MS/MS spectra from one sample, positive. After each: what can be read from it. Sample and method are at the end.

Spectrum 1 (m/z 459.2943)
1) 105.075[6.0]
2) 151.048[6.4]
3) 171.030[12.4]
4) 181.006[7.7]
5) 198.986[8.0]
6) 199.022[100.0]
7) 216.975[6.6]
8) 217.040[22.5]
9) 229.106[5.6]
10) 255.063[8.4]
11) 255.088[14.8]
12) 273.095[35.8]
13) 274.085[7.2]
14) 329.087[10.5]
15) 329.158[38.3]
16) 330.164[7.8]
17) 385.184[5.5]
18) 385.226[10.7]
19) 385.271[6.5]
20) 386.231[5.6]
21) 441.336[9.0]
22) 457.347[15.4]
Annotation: Tentative composition C24H43O8+. (p = 0.63). Elutes at 448 s.
Fragment ions: 171.030 C7H7O5+ | 199.022 C8H7O6+ | 229.106 C11H17O5+ | 273.095 C12H17O7+ (C12H26O lost) | 329.158 C16H25O7+ (C8H18O lost) | 385.226 C20H33O7+ (C4H10O lost)
Possible structures for C24H42O8 [M+H]+ (probability): tetratert-butyl butane-1,2,3,4-tetracarboxylate, CC(C)(C)OC(=O)CC(C(=O)OC(C)(C)C)C(CC(=O)OC(C)(C)C)C(=O)OC(C)(C)C 0.14 | tetrakis(2-methylpropyl) butane-1,2,3,4-tetracarboxylate, CC(C)COC(=O)CC(C(=O)OCC(C)C)C(CC(=O)OCC(C)C)C(=O)OCC(C)C 0.07 | tetratert-butyl butane-1,1,4,4-tetracarboxylate, CC(C)(C)OC(=O)C(CCC(C(=O)OC(C)(C)C)C(=O)OC(C)(C)C)C(=O)OC(C)(C)C 0.07 | tetrabutyl butane-1,2,2,4-tetracarboxylate, CCCCOC(=O)CCC(CC(=O)OCCCC)(C(=O)OCCCC)C(=O)OCCCC 0.03 | something else 0.69

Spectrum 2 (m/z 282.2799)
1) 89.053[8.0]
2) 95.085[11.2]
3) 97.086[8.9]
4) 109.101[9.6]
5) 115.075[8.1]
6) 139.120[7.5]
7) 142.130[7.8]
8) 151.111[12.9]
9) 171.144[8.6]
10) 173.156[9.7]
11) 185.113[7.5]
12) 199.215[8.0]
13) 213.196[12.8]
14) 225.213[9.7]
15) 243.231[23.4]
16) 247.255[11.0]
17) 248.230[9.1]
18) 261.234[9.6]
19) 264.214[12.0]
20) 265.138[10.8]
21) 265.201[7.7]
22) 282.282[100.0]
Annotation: Ion formula C18H36NO+; adduct and structure open. A better scan would help confirm this. Elutes at 436 s.

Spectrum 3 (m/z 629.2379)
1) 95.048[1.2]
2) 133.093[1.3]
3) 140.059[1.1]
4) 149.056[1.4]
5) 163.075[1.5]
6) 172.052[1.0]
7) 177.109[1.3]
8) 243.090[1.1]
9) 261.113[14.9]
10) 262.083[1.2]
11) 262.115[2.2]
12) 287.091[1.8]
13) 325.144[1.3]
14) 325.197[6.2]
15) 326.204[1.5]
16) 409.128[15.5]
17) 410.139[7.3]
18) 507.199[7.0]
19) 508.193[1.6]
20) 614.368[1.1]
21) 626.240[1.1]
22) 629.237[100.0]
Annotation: Tentative composition C36H37O10+. Another ion of the same compound would help confirm this. (p = 0.58). Elutes at 419 s.
Fragment ions: 95.048 C6H7O+ | 163.075 C10H11O2+ | 261.113 C15H17O4+ | 287.091 C16H15O5+ | 325.144 C20H21O4+ | 325.197 C25H25+ | 409.128 C23H21O7+ | 507.199 C29H31O8+ (C7H6O2 lost) | 629.237 precursor

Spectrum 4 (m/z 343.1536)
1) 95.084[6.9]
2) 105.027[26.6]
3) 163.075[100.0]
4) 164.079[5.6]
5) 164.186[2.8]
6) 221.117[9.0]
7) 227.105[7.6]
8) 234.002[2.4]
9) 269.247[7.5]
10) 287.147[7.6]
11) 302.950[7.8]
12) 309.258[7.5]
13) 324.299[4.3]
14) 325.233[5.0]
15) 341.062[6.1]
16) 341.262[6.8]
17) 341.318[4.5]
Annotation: Likely Di(propylene glycol) dibenzoate, CC(COCC(C)OC(=O)c1ccccc1)OC(=O)c1ccccc1 (C20H22O5, [M+H]+). (p = 0.81). Elutes at 447 s.
Fragment ions: 163.075 C10H11O2+ (C10H12O3 lost) | 221.117 C13H17O3+ (C7H6O2 lost) | 227.105 C15H15O2+ (C5H8O3 lost)
Possible structures for C20H22O5 [M+H]+ (probability): Di(propylene glycol) dibenzoate, CC(COCC(C)OC(=O)c1ccccc1)OC(=O)c1ccccc1 0.81 | something else 0.19

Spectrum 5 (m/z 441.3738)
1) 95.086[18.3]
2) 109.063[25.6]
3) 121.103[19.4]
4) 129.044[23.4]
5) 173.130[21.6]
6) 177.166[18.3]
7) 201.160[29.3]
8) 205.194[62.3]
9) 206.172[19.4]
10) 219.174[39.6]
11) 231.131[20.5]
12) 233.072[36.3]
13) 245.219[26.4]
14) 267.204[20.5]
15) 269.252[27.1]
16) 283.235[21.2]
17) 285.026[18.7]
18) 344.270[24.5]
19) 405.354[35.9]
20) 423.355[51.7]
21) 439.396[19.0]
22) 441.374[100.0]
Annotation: Tentative composition C30H49O2+. Much of the strong signal is not assigned to this ion. Elutes at 452 s.

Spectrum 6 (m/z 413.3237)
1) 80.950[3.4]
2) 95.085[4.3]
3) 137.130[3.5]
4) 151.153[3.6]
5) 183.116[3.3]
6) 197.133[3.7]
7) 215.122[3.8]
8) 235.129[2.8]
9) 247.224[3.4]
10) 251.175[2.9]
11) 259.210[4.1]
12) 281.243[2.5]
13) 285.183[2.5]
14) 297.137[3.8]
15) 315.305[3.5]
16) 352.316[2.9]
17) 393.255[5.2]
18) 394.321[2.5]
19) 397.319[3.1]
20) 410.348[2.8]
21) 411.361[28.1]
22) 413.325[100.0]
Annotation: Tentative composition C24H45O5+. A better scan would help confirm this. Elutes at 425 s.

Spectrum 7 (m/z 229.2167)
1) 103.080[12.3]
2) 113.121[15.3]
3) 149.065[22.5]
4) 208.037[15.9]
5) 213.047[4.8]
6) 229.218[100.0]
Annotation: Tentative composition C14H29O2+. A better scan would help confirm this. Elutes at 420 s.

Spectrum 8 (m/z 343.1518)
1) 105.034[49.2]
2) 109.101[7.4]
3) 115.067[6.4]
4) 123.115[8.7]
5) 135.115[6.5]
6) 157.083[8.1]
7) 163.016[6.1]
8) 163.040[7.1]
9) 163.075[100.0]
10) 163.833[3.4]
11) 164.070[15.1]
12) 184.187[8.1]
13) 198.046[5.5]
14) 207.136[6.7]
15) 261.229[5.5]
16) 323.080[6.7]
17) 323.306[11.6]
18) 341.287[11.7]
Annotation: Tentatively Di(propylene glycol) dibenzoate, CC(COCC(C)OC(=O)c1ccccc1)OC(=O)c1ccccc1 (C20H22O5, [M+H]+). A better scan would help confirm this. (p = 0.58). Elutes at 443 s.
Fragment ions: 105.034 C7H5O+ | 109.101 C8H13+ | 135.115 C10H15+ | 163.040 C9H7O3+ (C11H16O2 lost) | 163.075 C10H11O2+ (C10H12O3 lost) | 207.136 C13H19O2+ (C7H4O3 lost)
Possible structures for C20H22O5 [M+H]+ (probability): Di(propylene glycol) dibenzoate, CC(COCC(C)OC(=O)c1ccccc1)OC(=O)c1ccccc1 0.58 | 2-(2-benzoyloxypropoxy)propyl benzoate, CC(COC(=O)c1ccccc1)OCC(C)OC(=O)c1ccccc1 0.05 | 3-(3-benzoyloxypropoxy)propyl benzoate, O=C(OCCCOCCCOC(=O)c1ccccc1)c1ccccc1 0.05 | something else 0.32

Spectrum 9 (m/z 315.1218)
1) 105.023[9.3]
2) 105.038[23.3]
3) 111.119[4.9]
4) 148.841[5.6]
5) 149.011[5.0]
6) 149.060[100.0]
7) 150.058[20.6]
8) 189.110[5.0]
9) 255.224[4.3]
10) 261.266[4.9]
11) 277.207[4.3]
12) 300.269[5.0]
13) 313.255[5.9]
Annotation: Tentatively Diethylene glycol dibenzoate, O=C(OCCOCCOC(=O)c1ccccc1)c1ccccc1 (C18H18O5, [M+H]+). A better scan would help confirm this. (p = 0.62). Elutes at 428 s.
Fragment ions: 149.060 C9H9O2+ (C9H10O3 lost)
Possible structures for C18H18O5 [M+H]+ (probability): Diethylene glycol dibenzoate, O=C(OCCOCCOC(=O)c1ccccc1)c1ccccc1 0.62 | something else 0.38

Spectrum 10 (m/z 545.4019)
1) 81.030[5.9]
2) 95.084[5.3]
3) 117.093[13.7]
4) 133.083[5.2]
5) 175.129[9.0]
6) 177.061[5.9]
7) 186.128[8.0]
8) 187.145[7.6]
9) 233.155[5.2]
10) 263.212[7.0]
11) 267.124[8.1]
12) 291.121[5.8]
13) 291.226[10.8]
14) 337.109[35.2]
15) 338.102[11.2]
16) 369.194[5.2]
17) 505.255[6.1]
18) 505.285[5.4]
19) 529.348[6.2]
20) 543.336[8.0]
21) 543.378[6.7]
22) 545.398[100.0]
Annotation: Tentative composition C28H58NaO8+. Another ion of the same compound would help confirm this. Elutes at 427 s.

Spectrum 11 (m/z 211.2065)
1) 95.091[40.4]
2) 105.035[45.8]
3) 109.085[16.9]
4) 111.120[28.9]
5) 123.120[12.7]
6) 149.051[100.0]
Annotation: Tentative composition C14H27O+. A better scan would help confirm this. Much of the strong signal is not assigned to this ion. Elutes at 420 s.

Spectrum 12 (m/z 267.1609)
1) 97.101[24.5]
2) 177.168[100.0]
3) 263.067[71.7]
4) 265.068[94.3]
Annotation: Tentative composition C15H23O4+. A better scan would help confirm this. Elutes at 451 s.

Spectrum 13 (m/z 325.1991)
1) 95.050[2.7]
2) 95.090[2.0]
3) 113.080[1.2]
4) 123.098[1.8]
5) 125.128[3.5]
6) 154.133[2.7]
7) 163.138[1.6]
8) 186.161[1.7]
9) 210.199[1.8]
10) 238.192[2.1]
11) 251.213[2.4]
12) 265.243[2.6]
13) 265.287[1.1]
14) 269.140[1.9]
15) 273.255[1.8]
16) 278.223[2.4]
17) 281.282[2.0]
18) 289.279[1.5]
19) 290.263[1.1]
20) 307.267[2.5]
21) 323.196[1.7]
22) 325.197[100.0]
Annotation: Ion formula C16H30NaO5+; adduct and structure open. Another ion of the same compound would help confirm this. Elutes at 437 s.

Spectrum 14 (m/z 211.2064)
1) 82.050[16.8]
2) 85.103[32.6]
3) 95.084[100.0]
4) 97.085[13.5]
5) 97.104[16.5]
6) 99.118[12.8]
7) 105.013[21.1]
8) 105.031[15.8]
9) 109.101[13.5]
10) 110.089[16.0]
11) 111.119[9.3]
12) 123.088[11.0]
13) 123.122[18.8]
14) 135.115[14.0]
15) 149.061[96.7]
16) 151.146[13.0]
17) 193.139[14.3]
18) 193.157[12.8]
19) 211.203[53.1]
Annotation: Fragments with one fitting formula: 99.118 C7H15+, 85.103 C6H13+. Formula: undetermined. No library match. Elutes at 419 s.

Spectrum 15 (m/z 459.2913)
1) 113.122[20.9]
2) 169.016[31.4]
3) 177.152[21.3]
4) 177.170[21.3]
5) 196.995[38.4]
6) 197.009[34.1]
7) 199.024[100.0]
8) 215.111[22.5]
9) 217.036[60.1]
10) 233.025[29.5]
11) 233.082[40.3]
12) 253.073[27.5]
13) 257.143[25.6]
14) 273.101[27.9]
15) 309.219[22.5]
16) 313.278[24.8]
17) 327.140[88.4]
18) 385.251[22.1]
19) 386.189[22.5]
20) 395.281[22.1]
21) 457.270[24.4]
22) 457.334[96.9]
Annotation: Tentative composition C24H43O8+. A better scan would help confirm this. Much of the strong signal is not assigned to this ion. Elutes at 449 s.

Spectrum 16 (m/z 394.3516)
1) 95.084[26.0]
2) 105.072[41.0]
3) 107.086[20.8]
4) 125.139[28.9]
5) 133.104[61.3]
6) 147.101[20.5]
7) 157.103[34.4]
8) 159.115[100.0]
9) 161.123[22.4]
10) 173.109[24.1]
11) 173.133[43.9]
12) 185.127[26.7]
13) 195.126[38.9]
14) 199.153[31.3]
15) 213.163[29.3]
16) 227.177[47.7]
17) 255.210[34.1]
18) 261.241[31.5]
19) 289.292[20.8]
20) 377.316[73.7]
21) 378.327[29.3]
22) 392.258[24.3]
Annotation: Ion formula C21H48NO5+; adduct and structure open. A better scan would help confirm this. Much of the strong signal is not assigned to this ion. Elutes at 417 s.

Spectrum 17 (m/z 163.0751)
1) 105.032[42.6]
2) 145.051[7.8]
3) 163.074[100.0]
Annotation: Ion formula C10H11O2+; adduct and structure open. A better scan would help confirm this. (p = 0.97). Elutes at 417 s.
Fragment ions: 105.032 C7H5O+ (C3H6O lost) | 163.074 precursor
Possible structures (probability): Allyl benzoate, C=CCOC(=O)c1ccccc1 as [M+H]+ 0.16 | Benzoylacetone, CC(=O)CC(=O)c1ccccc1 as [M+H]+ 0.14 | 3-hydroxypropyl benzoate, O=C(OCCCO)c1ccccc1 as [M+H-H2O]+ 0.04 | something else 0.66

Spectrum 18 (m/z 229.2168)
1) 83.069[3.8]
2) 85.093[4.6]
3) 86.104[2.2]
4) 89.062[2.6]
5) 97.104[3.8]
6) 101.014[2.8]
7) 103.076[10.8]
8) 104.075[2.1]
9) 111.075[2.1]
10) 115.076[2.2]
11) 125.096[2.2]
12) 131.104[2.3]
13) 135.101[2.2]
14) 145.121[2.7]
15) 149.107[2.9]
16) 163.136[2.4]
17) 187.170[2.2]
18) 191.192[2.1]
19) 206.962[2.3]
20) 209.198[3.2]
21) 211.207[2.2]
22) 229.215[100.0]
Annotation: Tentative composition C14H29O2+. Elutes at 419 s.

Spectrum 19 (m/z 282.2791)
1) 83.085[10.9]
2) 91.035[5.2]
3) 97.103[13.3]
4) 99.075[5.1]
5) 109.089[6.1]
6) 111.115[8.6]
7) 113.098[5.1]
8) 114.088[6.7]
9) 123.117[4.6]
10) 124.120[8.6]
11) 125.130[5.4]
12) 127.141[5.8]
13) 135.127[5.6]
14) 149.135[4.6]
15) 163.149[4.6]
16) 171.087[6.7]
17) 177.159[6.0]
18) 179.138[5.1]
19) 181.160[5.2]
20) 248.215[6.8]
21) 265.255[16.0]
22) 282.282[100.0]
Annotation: Tentative composition C18H36NO+. Elutes at 434 s.

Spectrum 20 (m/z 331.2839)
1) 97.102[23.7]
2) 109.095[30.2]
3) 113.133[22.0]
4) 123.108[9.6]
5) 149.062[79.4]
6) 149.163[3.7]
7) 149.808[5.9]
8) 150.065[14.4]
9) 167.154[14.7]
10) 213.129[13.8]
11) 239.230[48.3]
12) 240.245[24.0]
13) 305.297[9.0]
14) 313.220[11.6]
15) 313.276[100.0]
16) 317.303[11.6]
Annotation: Tentative composition C19H39O4+. Much of the strong signal is not assigned to this ion. Elutes at 432 s.

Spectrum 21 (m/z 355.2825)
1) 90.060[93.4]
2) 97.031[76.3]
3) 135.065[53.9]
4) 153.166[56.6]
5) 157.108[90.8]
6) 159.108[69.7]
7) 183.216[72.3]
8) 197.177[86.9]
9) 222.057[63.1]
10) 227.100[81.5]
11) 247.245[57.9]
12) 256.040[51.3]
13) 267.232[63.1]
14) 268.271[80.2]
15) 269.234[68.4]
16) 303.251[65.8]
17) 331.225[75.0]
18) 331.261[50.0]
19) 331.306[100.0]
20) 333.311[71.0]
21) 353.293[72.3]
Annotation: Tentative composition C21H39O4+. A better scan would help confirm this. Much of the strong signal is not assigned to this ion. Elutes at 452 s.

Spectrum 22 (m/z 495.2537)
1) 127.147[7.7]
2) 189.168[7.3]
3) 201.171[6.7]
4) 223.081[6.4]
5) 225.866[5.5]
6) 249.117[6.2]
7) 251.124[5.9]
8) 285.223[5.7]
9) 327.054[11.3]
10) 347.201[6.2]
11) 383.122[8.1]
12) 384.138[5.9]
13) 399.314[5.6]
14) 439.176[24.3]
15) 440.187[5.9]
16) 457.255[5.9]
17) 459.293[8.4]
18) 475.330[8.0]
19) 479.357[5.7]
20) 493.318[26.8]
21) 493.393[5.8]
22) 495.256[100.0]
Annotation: Fragments with one fitting formula: 127.147 C9H19+. Formula: undetermined. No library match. Elutes at 433 s.

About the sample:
Sample origin: Homo sapiens
MS platform: maXis
Method: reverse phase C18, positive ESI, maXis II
Material: skin swab
Treatment: decomposition of donor body outdoors
Clinical group: deceased
Extract: 80% methanol
Dataset: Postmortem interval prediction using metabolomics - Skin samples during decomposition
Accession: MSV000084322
